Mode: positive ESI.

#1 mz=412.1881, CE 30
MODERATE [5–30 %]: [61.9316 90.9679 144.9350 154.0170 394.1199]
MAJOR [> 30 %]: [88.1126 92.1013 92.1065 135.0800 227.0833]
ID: Ion formula C21H31ClNO5+; adduct and structure open. This scan alone may not settle the call. Much of the strong signal is not assigned to this ion. Retention time: 250 s.

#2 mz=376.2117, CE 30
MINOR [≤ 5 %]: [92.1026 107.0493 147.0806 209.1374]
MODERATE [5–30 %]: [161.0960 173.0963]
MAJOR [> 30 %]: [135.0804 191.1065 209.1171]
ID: Likely Bisphenol A (2,3-dihydroxypropyl) glycidyl ether, CC(C)(c1ccc(OCC(O)CO)cc1)c1ccc(OCC2CO2)cc1 (C21H26O5, [M+NH4]+). Class: Benzene and substituted derivatives. (p = 0.88). Retention time: 251 s.
Fragment ions: m/z 209.1171 C12H17O3+ (loss of C9H13NO2); m/z 191.1065 C12H15O2+ (loss of C9H15NO3); m/z 173.0963 C12H13O+; m/z 161.0960 C11H13O+; m/z 135.0804 C9H11O+
Ranked candidates for C21H26O5 [M+NH4]+: Bisphenol A (2,3-dihydroxypropyl) glycidyl ether, CC(C)(c1ccc(OCC(O)CO)cc1)c1ccc(OCC2CO2)cc1, p=0.88; not listed, p=0.12

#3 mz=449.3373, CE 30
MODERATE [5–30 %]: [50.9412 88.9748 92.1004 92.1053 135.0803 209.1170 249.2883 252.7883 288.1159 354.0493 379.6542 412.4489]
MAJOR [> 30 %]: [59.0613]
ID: Ion formula probably C26H45N2O4+. (p = 0.61). Retention time: 251 s.
Fragment ions: m/z 209.1170 C12H17O3+; m/z 135.0803 C9H11O+; m/z 59.0613 C2H7N2+

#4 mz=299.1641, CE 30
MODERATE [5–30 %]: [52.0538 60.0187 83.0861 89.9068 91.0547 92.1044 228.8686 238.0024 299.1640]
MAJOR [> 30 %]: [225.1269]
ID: Ion formula C19H23O3+; adduct and structure open. This scan alone may not settle the call. The spectrum may be mixed. Retention time: 251 s.

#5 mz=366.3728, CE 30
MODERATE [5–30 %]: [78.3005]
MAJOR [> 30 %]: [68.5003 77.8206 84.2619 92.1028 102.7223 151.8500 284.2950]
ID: Ion formula C24H48NO+; adduct and structure open. Much of the strong signal is not assigned to this ion. Retention time: 251 s.

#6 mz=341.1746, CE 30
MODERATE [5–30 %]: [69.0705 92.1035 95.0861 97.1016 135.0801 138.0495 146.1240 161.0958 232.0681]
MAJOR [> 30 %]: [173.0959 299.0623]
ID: Likely Bisphenol A diglycidyl ether, CC(C)(c1ccc(OCC2CO2)cc1)c1ccc(OCC2CO2)cc1 (C21H24O4, [M+H]+). (p = 0.81) The spectrum may be mixed. Retention time: 252 s.
Fragment ions: m/z 173.0959 C12H13O+ (loss of C9H12O3); m/z 161.0958 C11H13O+ (loss of C10H12O3); m/z 135.0801 C9H11O+; m/z 97.1016 C7H13+; m/z 95.0861 C7H11+; m/z 69.0705 C5H9+
Ranked candidates: Bisphenol A diglycidyl ether, CC(C)(c1ccc(OCC2CO2)cc1)c1ccc(OCC2CO2)cc1 as [M+H]+, p=0.81; Bisphenol A (2,3-dihydroxypropyl) glycidyl ether, CC(C)(c1ccc(OCC(O)CO)cc1)c1ccc(OCC2CO2)cc1 as [M+H-H2O]+, p=0.03; not listed, p=0.16

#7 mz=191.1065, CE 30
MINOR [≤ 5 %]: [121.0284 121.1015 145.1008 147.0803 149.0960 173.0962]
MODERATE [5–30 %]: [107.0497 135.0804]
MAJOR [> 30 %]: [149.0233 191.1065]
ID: Ion formula C12H15O2+; adduct and structure open. Another ion of the same compound would help confirm this. Much of the strong signal is not assigned to this ion. Retention time: 253 s.

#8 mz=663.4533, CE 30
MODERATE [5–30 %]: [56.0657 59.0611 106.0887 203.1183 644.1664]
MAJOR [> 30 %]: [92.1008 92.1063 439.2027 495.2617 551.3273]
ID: Ion formula C42H64O4P+; adduct and structure open. This scan alone may not settle the call. Retention time: 254 s.

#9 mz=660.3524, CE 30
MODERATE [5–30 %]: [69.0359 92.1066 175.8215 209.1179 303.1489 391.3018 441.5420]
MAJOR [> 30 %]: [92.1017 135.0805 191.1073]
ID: Ion formula probably C39H50NO8+. Another ion of the same compound would help confirm this. (p = 0.68). Retention time: 254 s.
Fragment ions: m/z 391.3018 C28H39O+; m/z 209.1179 C12H17O3+; m/z 191.1073 C12H15O2+; m/z 135.0805 C9H11O+

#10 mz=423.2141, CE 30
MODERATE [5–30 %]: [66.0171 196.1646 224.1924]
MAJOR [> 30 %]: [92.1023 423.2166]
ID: Ion formula C24H32NaO5+; adduct and structure open. Another ion of the same compound would help confirm this. Much of the strong signal is not assigned to this ion. The spectrum may be mixed. Retention time: 254 s.

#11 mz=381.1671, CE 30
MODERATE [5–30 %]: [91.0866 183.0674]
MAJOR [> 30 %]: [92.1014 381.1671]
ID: Ion formula C21H26NaO5+; adduct and structure open. Another ion of the same compound would help confirm this. Retention time: 255 s.

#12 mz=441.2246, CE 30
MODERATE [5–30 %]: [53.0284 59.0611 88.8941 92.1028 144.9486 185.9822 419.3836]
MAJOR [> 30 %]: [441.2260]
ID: Ion formula C24H34NaO6+; adduct and structure open. Another ion of the same compound would help confirm this. Retention time: 255 s.

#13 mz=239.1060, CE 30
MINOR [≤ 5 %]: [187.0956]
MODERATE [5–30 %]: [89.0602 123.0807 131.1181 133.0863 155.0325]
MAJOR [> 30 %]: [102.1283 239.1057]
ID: Ion formula probably C8H19N2O4S+. This spectrum alone may not be enough to confirm it. (p = 0.74) The spectrum may be mixed. Retention time: 256 s.
Fragment ions: m/z 239.1057 precursor; m/z 133.0863 C6H13O3+ (loss of C2H6N2OS); m/z 131.1181 C6H15N2O+ (loss of C2H4O3S); m/z 123.0807 C8H11O+ (loss of H8N2O3S); m/z 102.1283 C6H16N+ (loss of C2H3NO4S); m/z 89.0602 C4H9O2+ (loss of C4H10N2O2S)
Ranked candidates for C8H18N2O4S [M+H]+: 4-(2-Hydroxyethyl)-1-piperazineethanesulfonic acid, O=S(=O)(O)CCN1CCN(CCO)CC1, p=0.35; not listed, p=0.65

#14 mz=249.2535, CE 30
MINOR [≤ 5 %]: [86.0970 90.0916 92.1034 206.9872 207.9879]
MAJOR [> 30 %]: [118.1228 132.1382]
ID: Unassigned. Retention time: 259 s.

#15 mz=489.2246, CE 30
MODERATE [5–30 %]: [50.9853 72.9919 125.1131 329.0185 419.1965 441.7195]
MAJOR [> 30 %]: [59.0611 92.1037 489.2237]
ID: Ion formula C28H34NaO6+; adduct and structure open. Another ion of the same compound would help confirm this. Retention time: 259 s.

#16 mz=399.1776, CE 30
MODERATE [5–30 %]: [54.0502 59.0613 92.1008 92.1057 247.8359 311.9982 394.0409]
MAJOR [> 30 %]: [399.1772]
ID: Ion formula C21H28NaO6+; adduct and structure open. Another ion of the same compound would help confirm this. Retention time: 260 s.

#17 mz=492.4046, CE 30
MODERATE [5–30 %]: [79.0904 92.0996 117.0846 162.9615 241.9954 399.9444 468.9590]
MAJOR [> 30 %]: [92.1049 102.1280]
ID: Ion formula probably C30H54NO4+. Much of the strong signal is not assigned to this ion. Retention time: 260 s.

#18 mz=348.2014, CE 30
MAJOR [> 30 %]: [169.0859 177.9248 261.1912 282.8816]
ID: Ion formula probably C16H30NO7+. Retention time: 261 s.

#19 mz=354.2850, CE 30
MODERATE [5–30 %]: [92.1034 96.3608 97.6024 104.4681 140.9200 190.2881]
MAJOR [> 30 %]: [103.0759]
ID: Ion formula probably C17H40NO6+. Class: Organooxygen compounds. This scan alone may not settle the call. (p = 0.69). Retention time: 263 s.
Fragment ions: m/z 103.0759 C5H11O2+
Ranked candidates for C17H36O6 [M+NH4]+: CCCCCCOCCOCCOCCOCCOCCOC, p=0.14; not listed, p=0.86

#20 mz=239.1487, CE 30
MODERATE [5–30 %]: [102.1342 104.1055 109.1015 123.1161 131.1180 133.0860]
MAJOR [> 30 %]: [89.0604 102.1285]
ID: [M+H]+ of C10H22O6; best candidate, uncertain: pentaethylene glycol, OCCOCCOCCOCCOCCO. (p = 0.69) The spectrum may be mixed. Retention time: 263 s.
Fragment ions: m/z 133.0860 C6H13O3+ (loss of C4H10O3); m/z 109.1015 C8H13+ (loss of C2H10O6); m/z 89.0604 C4H9O2+ (loss of C6H14O4)
Ranked candidates for C10H22O6 [M+H]+: pentaethylene glycol, OCCOCCOCCOCCOCCO, p=0.69; not listed, p=0.31

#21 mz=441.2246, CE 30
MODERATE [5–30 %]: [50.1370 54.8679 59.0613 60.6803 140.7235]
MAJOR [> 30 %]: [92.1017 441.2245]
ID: Ion formula C24H34NaO6+; adduct and structure open. Another ion of the same compound would help confirm this. Much of the strong signal is not assigned to this ion. Retention time: 264 s.

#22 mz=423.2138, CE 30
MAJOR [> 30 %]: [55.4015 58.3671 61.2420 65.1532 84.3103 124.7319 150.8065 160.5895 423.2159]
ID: Ion formula C24H32NaO5+; adduct and structure open. Another ion of the same compound would help confirm this. Much of the strong signal is not assigned to this ion. The spectrum may be mixed. Retention time: 264 s.

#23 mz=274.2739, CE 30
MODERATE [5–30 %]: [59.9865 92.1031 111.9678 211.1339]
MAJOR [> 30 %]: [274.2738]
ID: Ion formula probably C16H36NO2+. The spectrum may be mixed. Retention time: 264 s.

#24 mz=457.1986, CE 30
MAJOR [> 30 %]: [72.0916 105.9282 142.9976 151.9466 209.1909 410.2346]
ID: Ion formula C24H34KO6+; adduct and structure open. Another ion of the same compound would help confirm this. Much of the strong signal is not assigned to this ion. Retention time: 265 s.

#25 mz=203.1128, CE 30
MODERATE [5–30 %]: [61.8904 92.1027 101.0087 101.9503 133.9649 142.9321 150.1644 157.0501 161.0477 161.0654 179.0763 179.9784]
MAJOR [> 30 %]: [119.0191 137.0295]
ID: Likely magnesium adduct ion: MgC8H19O4+. (p = 0.80) The spectrum may be mixed. Retention time: 266 s.

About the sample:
Source: Homo sapiens
MS platform: Thermo Q Exactive Orbitrap
Extract: MeOH:MeCN:H2O (5:3:2)
Material: cultured CD34+-derived reticulocytes
Method: lipidomics, positive mode
Project: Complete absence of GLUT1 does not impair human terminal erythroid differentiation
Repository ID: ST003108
